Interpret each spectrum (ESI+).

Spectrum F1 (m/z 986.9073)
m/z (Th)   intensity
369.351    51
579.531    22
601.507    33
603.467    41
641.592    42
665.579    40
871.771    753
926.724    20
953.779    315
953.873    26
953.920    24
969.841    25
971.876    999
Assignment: Main product ions: 871.771 C56H103O6+, 641.592 C43H77O3+, 369.351 C27H45+. Ion formula probably C63H120NO6+. Elutes at 652 s.

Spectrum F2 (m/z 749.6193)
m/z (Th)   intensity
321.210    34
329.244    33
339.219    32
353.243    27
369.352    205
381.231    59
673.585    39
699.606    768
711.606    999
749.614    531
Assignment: Tentative formulas, best first: C41H86N2O7P+, score 0.08. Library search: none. Elutes at 653 s.

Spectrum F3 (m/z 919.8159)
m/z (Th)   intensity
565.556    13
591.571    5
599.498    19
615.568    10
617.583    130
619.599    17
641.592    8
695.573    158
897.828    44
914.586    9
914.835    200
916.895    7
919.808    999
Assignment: Ion formula probably C59H108NaO5+. This ion alone may not settle the call. Elutes at 664 s.

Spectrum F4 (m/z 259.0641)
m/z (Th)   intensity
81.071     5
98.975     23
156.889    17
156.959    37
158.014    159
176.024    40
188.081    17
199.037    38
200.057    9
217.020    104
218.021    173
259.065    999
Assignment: Reads as iron adduct ion (FeC13H17NO+). Estimated probability 0.67. Elutes at 670 s.

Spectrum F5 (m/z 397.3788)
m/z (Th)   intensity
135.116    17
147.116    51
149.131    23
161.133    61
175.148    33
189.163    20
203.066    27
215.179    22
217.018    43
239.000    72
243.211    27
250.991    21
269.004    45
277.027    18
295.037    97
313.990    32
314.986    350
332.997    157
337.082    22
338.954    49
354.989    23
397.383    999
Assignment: Low-mass fragments fit 161.133 C12H17+, 147.116 C11H15+. No confident formula. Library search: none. Elutes at 695 s.

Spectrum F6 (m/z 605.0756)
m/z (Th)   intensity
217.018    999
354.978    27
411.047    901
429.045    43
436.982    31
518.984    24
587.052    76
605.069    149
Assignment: Tentative formulas, best first: C19H26O20P+, score 0.25. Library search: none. Elutes at 768 s.

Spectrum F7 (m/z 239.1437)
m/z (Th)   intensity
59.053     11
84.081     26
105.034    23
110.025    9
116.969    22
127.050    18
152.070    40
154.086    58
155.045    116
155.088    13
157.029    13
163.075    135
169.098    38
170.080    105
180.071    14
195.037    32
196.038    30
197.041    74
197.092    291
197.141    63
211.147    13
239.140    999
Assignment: No confident formula. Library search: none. Elutes at 786 s.

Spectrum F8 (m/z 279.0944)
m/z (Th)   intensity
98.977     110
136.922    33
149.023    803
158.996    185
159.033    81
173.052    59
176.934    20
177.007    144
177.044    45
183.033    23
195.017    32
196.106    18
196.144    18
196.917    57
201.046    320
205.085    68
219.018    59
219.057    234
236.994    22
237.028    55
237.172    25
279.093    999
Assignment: Precursor loses C6H6 to 201.046. Composition C18H16OP+; not identified further. Some main peaks are unassigned, so the spectrum may be mixed. Elutes at 808 s.

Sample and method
Organism or sample type: Mus musculus
Run details: treatment: Mediterranean diet (maternal); material: plasma; method: QTOF positive mode; time: 10.1 months of age
Dataset: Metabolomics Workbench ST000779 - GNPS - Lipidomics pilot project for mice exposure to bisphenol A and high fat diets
Keywords: Metabolomics Workbench, ST000779, MS analysis
MassIVE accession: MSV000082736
